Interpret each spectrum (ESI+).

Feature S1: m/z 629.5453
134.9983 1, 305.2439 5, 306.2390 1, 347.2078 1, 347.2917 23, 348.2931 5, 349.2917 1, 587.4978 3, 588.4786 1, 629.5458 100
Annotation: Candidate ion formulas, none certain: C36H73N2O6+ (68% of fragment height). Mass differences fit C3H6 to 587.4978. RT = 11.9 min

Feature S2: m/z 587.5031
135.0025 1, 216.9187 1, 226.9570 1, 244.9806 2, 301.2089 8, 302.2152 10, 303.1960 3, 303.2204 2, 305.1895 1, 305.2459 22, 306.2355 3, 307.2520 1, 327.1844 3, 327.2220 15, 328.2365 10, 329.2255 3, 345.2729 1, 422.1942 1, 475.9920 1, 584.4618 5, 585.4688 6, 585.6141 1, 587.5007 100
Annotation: Ion formula probably C36H68NaO4+. RT = 10.3 min

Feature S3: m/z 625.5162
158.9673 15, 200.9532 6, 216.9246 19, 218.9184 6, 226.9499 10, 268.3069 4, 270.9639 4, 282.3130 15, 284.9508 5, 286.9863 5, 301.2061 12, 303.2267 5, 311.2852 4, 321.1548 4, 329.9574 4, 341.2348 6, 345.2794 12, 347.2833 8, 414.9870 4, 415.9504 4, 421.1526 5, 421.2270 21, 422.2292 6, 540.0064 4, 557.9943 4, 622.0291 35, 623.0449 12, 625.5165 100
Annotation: Ion formula probably C41H69O4+. Some main peaks are unassigned, so the spectrum may be mixed. RT = 10.7 min

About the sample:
Source given for the study: animalia
MS platform: maXis
Preparation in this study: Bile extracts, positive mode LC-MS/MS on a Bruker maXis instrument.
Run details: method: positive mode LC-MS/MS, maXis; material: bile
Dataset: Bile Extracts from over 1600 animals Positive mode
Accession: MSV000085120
